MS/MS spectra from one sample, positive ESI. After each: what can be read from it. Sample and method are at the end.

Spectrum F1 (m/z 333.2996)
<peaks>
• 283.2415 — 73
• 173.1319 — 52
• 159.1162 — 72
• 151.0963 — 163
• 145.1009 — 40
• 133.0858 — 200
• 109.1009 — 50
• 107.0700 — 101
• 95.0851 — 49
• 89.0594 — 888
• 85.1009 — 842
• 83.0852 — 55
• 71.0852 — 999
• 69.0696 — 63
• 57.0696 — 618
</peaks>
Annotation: Tentatively 2-[2-(2-tridecoxyethoxy)ethoxy]ethanol, CCCCCCCCCCCCCOCCOCCOCCO or a related isomer (C19H40O4, [M+H]+). Retention 19.6 min.
Assigned peaks: m/z 57.0696 C4H9+; m/z 69.0696 C5H9+; m/z 71.0852 C5H11+; m/z 83.0852 C6H11+; m/z 85.1009 C6H13+; m/z 95.0851 C7H11+; m/z 107.0700 C4H11O3+; m/z 109.1009 C8H13+; m/z 151.0963 C6H15O4+
Structure candidates for C19H40O4 [M+H]+, most likely first: 2-[2-(2-tridecoxyethoxy)ethoxy]ethanol, CCCCCCCCCCCCCOCCOCCOCCO (0.38); 2-[2-[2-(11-methyldodecoxy)ethoxy]ethoxy]ethanol, CC(C)CCCCCCCCCCOCCOCCOCCO (0.04); not listed (0.58)

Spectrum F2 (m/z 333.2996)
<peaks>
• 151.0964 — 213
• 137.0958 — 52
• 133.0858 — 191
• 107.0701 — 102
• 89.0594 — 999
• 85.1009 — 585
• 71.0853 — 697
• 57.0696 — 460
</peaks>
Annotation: Tentatively 2-[2-(2-tridecoxyethoxy)ethoxy]ethanol, CCCCCCCCCCCCCOCCOCCOCCO or a related isomer (C19H40O4, [M+H]+). Retention 19.8 min.
Assigned peaks: m/z 57.0696 C4H9+; m/z 71.0853 C5H11+; m/z 85.1009 C6H13+; m/z 107.0701 C4H11O3+; m/z 137.0958 C9H13O+; m/z 151.0964 C6H15O4+
Structure candidates for C19H40O4 [M+H]+, most likely first: 2-[2-(2-tridecoxyethoxy)ethoxy]ethanol, CCCCCCCCCCCCCOCCOCCOCCO (0.63); 2-[2-[2-(11-methyldodecoxy)ethoxy]ethoxy]ethanol, CC(C)CCCCCCCCCCOCCOCCOCCO (0.04); not listed (0.33)

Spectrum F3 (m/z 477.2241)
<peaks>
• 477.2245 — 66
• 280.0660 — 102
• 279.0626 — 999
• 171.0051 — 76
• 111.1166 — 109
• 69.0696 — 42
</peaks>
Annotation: Tentatively CC(C)C(=O)OCC(C)(C)C(OC(=O)c1ccccc1C(=O)OCc1ccccc1)C(C)C or a related isomer (C27H34O6, [M+Na]+). Retention 20.6 min.
Assigned peaks: m/z 69.0696 C5H9+; m/z 111.1166 C8H15+; m/z 279.0626 C15H12NaO4+; m/z 477.2245 precursor
Structure candidates for C27H34O6 [M+Na]+, most likely first: CC(C)C(=O)OCC(C)(C)C(OC(=O)c1ccccc1C(=O)OCc1ccccc1)C(C)C (0.55); CCCC(=O)OCC(C)(C)C(OC(=O)c1ccccc1C(=O)OCc1ccccc1)C(C)C (0.08); CC(C)C(=O)OC(C(C)C)C(C)(C)COC(=O)c1ccccc1C(=O)OCc1ccccc1 (in silico) (0.03); not listed (0.34)

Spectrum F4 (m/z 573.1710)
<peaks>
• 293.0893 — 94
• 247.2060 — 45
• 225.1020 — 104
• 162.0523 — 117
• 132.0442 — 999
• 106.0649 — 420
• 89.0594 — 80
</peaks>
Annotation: Tentatively O=C(Nc1ccc(Cc2ccc(NC(=O)Nc3ccccc3C(F)(F)F)cc2)cc1)Nc1ccccc1C(F)(F)F (C29H22F6N4O2, [M+H]+). Likely class: Benzene and substituted derivatives. Retention 19.4 min.
Assigned peaks: m/z 106.0649 C7H8N+; m/z 132.0442 C8H6NO+; m/z 162.0523 C7H7F3N+; m/z 293.0893 C15H12F3N2O+
Structure candidates for C29H22F6N4O2 [M+H]+, most likely first: O=C(Nc1ccc(Cc2ccc(NC(=O)Nc3ccccc3C(F)(F)F)cc2)cc1)Nc1ccccc1C(F)(F)F (0.54); O=C(Nc1ccc(Cc2ccc(NC(=O)Nc3cccc(C(F)(F)F)c3)cc2)cc1)Nc1cccc(C(F)(F)F)c1 (0.11); not listed (0.35)

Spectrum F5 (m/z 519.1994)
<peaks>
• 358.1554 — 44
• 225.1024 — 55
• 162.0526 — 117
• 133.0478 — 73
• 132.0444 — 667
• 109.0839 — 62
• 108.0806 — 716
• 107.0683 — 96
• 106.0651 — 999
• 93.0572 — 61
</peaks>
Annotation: Ion C29H26F3N4O2+, likely [M+H]+ of C29H25F3N4O2; structure open. Retention 19.1 min.
Assigned peaks: m/z 108.0806 C7H10N+; m/z 162.0526 C7H7F3N+

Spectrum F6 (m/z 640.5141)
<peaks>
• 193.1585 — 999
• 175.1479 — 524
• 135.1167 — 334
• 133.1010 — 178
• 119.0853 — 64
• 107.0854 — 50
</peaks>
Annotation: Tentative formulas, best first: C37H70NO7+ (98% of fragment height). Under C37H70NO7+: assigned ions: 193.1585 C13H21O+, 175.1479 C13H19+, 135.1167 C10H15+, 133.1010 C10H13+, 119.0853 C9H11+, 107.0854 C8H11+. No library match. Retention 20.6 min.

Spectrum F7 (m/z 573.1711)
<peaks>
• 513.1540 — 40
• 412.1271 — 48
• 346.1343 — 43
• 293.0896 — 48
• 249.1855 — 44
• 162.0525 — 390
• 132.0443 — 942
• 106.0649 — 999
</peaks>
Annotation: Tentatively O=C(Nc1ccc(Cc2ccc(NC(=O)Nc3ccccc3C(F)(F)F)cc2)cc1)Nc1ccccc1C(F)(F)F (C29H22F6N4O2, [M+H]+). Retention 19.6 min.
Assigned peaks: m/z 106.0649 C7H8N+; m/z 162.0525 C7H7F3N+; m/z 293.0896 C15H12F3N2O+; m/z 412.1271 C22H17F3N3O2+
Structure candidates for C29H22F6N4O2 [M+H]+, most likely first: O=C(Nc1ccc(Cc2ccc(NC(=O)Nc3ccccc3C(F)(F)F)cc2)cc1)Nc1ccccc1C(F)(F)F (0.56); O=C(Nc1ccc(Cc2ccc(NC(=O)Nc3cccc(C(F)(F)F)c3)cc2)cc1)Nc1cccc(C(F)(F)F)c1 (0.11); not listed (0.33)

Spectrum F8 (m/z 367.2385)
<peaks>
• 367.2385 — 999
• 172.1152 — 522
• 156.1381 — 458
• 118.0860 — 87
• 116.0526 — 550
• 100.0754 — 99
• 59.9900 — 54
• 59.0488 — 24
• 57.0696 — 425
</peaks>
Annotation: Small ions: 156.1381 C9H18NO+, 118.0860 C5H12NO2+, 100.0754 C5H10NO+, 57.0696 C4H9+. No confident formula. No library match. Retention 20.5 min.

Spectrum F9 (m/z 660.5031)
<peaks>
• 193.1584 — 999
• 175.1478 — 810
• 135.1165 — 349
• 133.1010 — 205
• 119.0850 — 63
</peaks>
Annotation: Tentative formulas, best first: C36H70NO9+ (81% of fragment height). Under C36H70NO9+: main product ions: 193.1584 C13H21O+, 175.1478 C13H19+, 135.1165 C10H15+, 133.1010 C10H13+, 119.0850 C9H11+. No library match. Retention 20.6 min.

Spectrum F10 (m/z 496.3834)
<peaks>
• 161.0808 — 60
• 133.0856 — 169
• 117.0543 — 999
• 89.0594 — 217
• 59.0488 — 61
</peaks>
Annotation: [M+NH4]+ of C25H50O8; probably CCCCCCCCCCCCOCCOCCOCCOCCOCCOCC(=O)OC or a near isomer. Likely class: Carboxylic acids and derivatives. Retention 20.1 min.
Assigned peaks: m/z 59.0488 C3H7O+; m/z 89.0594 C4H9O2+; m/z 117.0543 C5H9O3+; m/z 133.0856 C6H13O3+; m/z 161.0808 C7H13O4+
Structure candidates for C25H50O8 [M+NH4]+, most likely first: CCCCCCCCCCCCOCCOCCOCCOCCOCCOCC(=O)OC (0.73); not listed (0.27)

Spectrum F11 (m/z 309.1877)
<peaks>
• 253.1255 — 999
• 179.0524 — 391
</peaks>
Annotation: Best ion formula, uncertain: C18H29O2S+. Retention 19.1 min.
Assigned peaks: m/z 179.0524 C10H11OS+; m/z 253.1255 C14H21O2S+

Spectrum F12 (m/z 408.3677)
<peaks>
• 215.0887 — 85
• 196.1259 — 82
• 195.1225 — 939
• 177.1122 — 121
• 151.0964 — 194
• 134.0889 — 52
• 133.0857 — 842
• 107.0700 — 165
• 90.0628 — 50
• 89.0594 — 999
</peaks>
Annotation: Tentatively 2-[2-[2-(2-tetradecoxyethoxy)ethoxy]ethoxy]ethanol, CCCCCCCCCCCCCCOCCOCCOCCOCCO or a related isomer (C22H46O5, [M+NH4]+). Retention 19.2 min.
Assigned peaks: m/z 107.0700 C4H11O3+; m/z 151.0964 C6H15O4+; m/z 195.1225 C8H19O5+
Structure candidates for C22H46O5 [M+NH4]+, most likely first: 2-[2-[2-(2-tetradecoxyethoxy)ethoxy]ethoxy]ethanol, CCCCCCCCCCCCCCOCCOCCOCCOCCO (0.64); not listed (0.36)

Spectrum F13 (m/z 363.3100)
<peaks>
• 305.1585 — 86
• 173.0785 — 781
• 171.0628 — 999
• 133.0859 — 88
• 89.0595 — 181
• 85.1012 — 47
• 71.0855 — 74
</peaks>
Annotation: Composition C20H43O5+; not identified further. A better scan would help confirm this. Retention 19.2 min.

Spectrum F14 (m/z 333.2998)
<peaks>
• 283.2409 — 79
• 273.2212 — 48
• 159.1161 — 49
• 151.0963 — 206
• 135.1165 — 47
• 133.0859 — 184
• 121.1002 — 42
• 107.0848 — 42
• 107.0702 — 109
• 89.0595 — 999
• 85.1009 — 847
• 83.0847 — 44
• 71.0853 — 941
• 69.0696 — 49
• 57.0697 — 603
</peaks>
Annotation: Tentatively 2-[2-(2-tridecoxyethoxy)ethoxy]ethanol, CCCCCCCCCCCCCOCCOCCOCCO or a related isomer (C19H40O4, [M+H]+). Retention 19.6 min.
Assigned peaks: m/z 57.0697 C4H9+; m/z 69.0696 C5H9+; m/z 71.0853 C5H11+; m/z 83.0847 C6H11+; m/z 85.1009 C6H13+; m/z 107.0702 C4H11O3+; m/z 107.0848 C8H11+; m/z 121.1002 C9H13+; m/z 135.1165 C10H15+; m/z 151.0963 C6H15O4+
Structure candidates for C19H40O4 [M+H]+, most likely first: 2-[2-(2-tridecoxyethoxy)ethoxy]ethanol, CCCCCCCCCCCCCOCCOCCOCCO (0.62); 2-[2-[2-(11-methyldodecoxy)ethoxy]ethoxy]ethanol, CC(C)CCCCCCCCCCOCCOCCOCCO (0.04); not listed (0.34)

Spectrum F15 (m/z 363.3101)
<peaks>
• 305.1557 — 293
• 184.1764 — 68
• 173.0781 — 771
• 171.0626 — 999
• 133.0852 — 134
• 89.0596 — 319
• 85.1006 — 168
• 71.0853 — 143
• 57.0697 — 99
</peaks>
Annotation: Composition C20H43O5+; not identified further. Retention 19.2 min.

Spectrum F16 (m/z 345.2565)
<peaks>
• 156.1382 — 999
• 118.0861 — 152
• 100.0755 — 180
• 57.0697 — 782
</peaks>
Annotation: Small ions: 156.1382 C9H18NO+, 118.0861 C5H12NO2+, 100.0755 C5H10NO+, 57.0697 C4H9+. Tentative formulas, best first: C18H37N2O2S+ (93% of fragment height). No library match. Retention 20.5 min.

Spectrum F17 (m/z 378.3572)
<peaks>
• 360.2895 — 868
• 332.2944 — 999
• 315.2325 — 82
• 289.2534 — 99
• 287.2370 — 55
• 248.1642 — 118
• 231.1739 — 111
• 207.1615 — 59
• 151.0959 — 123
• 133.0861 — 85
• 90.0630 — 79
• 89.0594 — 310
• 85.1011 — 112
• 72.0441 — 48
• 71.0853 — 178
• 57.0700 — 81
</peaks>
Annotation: Ion C21H48NO4+, likely [M+NH4]+ of C21H44O4; structure open. Retention 19.9 min.

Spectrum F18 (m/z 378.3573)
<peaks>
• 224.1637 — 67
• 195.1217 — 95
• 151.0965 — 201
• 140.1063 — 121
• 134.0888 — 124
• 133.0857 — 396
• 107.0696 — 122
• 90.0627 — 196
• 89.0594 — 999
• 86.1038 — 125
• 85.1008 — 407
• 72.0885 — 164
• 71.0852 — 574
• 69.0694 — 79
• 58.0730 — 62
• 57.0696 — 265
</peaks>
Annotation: Tentatively 2-[2-(2-pentadecoxyethoxy)ethoxy]ethanol, CCCCCCCCCCCCCCCOCCOCCOCCO or a related isomer (C21H44O4, [M+NH4]+). Likely class: Organooxygen compounds. Retention 19.8 min.
Assigned peaks: m/z 57.0696 C4H9+; m/z 69.0694 C5H9+; m/z 71.0852 C5H11+; m/z 85.1008 C6H13+; m/z 107.0696 C4H11O3+; m/z 151.0965 C6H15O4+
Structure candidates for C21H44O4 [M+NH4]+, most likely first: 2-[2-(2-pentadecoxyethoxy)ethoxy]ethanol, CCCCCCCCCCCCCCCOCCOCCOCCO (0.51); not listed (0.49)

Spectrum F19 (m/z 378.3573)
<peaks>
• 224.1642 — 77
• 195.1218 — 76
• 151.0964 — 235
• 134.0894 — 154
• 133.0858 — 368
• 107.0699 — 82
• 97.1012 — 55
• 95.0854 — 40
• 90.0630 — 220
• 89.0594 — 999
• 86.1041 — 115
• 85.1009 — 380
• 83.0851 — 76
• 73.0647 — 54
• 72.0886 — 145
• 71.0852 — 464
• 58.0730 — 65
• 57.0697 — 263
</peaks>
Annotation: Tentatively 2-[2-(2-pentadecoxyethoxy)ethoxy]ethanol, CCCCCCCCCCCCCCCOCCOCCOCCO or a related isomer (C21H44O4, [M+NH4]+). Likely class: Organooxygen compounds. Retention 19.8 min.
Assigned peaks: m/z 57.0697 C4H9+; m/z 71.0852 C5H11+; m/z 73.0647 C4H9O+; m/z 83.0851 C6H11+; m/z 85.1009 C6H13+; m/z 95.0854 C7H11+; m/z 97.1012 C7H13+; m/z 107.0699 C4H11O3+; m/z 151.0964 C6H15O4+
Structure candidates for C21H44O4 [M+NH4]+, most likely first: 2-[2-(2-pentadecoxyethoxy)ethoxy]ethanol, CCCCCCCCCCCCCCCOCCOCCOCCO (0.50); not listed (0.50)

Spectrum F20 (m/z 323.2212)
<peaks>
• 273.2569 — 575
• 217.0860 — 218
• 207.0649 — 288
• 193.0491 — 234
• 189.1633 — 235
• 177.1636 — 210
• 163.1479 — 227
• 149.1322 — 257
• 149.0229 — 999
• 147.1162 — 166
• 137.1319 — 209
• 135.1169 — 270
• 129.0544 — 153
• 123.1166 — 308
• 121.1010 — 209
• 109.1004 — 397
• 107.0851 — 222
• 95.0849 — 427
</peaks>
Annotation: Ion C19H31O4+, likely [M+H]+ of C19H30O4; structure open. Retention 20.5 min.
Assigned peaks: m/z 95.0849 C7H11+; m/z 107.0851 C8H11+; m/z 109.1004 C8H13+; m/z 121.1010 C9H13+; m/z 123.1166 C9H15+; m/z 129.0544 C6H9O3+; m/z 135.1169 C10H15+; m/z 137.1319 C10H17+; m/z 147.1162 C11H15+; m/z 149.0229 C8H5O3+; m/z 149.1322 C11H17+; m/z 163.1479 C12H19+; m/z 177.1636 C13H21+; m/z 189.1633 C14H21+
Structure candidates for C19H30O4 [M+H]+, most likely first: CC(C)=CCCC(C)=CCCC(C)=CCOC(=O)CCC(=O)O (0.13); trisnor-gamma-lactone, CC(=O)OC1CC(C)C2(CCC(=O)O2)C2(C)CCCC(C)(C)C12 (0.07); CC1CCC2C(CCC3C(COC(=O)C(=O)O)CCCC32C)C1 (0.06); not listed (0.74)

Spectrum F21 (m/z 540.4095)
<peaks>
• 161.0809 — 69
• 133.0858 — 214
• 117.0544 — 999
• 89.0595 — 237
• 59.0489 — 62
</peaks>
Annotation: [M+NH4]+ of C27H54O9; probably CCCCCCCCCCCCOCCOCCOCCOCCOCCOCCOCC(=O)OC or a near isomer. Retention 20.1 min.
Assigned peaks: m/z 59.0489 C3H7O+; m/z 89.0595 C4H9O2+; m/z 117.0544 C5H9O3+; m/z 133.0858 C6H13O3+; m/z 161.0809 C7H13O4+
Structure candidates for C27H54O9 [M+NH4]+, most likely first: CCCCCCCCCCCCOCCOCCOCCOCCOCCOCCOCC(=O)OC (0.76); not listed (0.24)

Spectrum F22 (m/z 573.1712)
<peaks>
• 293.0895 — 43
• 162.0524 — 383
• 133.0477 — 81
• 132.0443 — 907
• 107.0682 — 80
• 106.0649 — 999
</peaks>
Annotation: Tentatively O=C(Nc1ccc(Cc2ccc(NC(=O)Nc3ccccc3C(F)(F)F)cc2)cc1)Nc1ccccc1C(F)(F)F (C29H22F6N4O2, [M+H]+). Retention 19.5 min.
Assigned peaks: m/z 106.0649 C7H8N+; m/z 162.0524 C7H7F3N+; m/z 293.0895 C15H12F3N2O+
Structure candidates for C29H22F6N4O2 [M+H]+, most likely first: O=C(Nc1ccc(Cc2ccc(NC(=O)Nc3ccccc3C(F)(F)F)cc2)cc1)Nc1ccccc1C(F)(F)F (0.56); O=C(Nc1ccc(Cc2ccc(NC(=O)Nc3cccc(C(F)(F)F)c3)cc2)cc1)Nc1cccc(C(F)(F)F)c1 (0.11); not listed (0.33)

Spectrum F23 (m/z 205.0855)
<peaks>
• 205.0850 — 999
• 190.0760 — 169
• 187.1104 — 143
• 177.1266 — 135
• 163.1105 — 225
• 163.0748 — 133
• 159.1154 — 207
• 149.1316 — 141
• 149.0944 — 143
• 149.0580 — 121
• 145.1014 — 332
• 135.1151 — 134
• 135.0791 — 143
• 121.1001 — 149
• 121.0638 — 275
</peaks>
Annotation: Composition C12H13O3+; not identified further. A better scan would help confirm this. Retention 19.3 min.

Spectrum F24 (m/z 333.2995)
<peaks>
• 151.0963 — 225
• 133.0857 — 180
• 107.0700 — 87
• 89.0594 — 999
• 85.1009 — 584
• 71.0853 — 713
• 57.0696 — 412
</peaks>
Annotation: Tentatively 2-[2-(2-tridecoxyethoxy)ethoxy]ethanol, CCCCCCCCCCCCCOCCOCCOCCO or a related isomer (C19H40O4, [M+H]+). Retention 19.8 min.
Assigned peaks: m/z 57.0696 C4H9+; m/z 71.0853 C5H11+; m/z 85.1009 C6H13+; m/z 107.0700 C4H11O3+; m/z 151.0963 C6H15O4+
Structure candidates for C19H40O4 [M+H]+, most likely first: 2-[2-(2-tridecoxyethoxy)ethoxy]ethanol, CCCCCCCCCCCCCOCCOCCOCCO (0.64); 2-[2-[2-(11-methyldodecoxy)ethoxy]ethoxy]ethanol, CC(C)CCCCCCCCCCOCCOCCOCCO (0.04); not listed (0.32)

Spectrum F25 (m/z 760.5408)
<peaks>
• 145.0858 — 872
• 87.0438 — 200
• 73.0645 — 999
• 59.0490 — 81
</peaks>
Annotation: Small ions: 145.0858 C7H13O3+, 87.0438 C4H7O2+, 73.0645 C4H9O+, 59.0490 C3H7O+. No confident formula. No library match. Retention 19.0 min.

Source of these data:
Source given for the study: environmental samples
Mass spectrometer: Q Exactive
Study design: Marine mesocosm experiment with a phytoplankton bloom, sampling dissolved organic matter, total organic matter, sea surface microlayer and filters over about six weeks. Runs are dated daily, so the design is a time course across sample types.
Preparation in this study: Solid-phase extraction (PPL) of seawater and microlayer samples, then untargeted LC-MS/MS on a Q Exactive.
This injection: material: filter; setting: seaspray mesocosm; extract: solid-phase extraction (PPL)
Dataset: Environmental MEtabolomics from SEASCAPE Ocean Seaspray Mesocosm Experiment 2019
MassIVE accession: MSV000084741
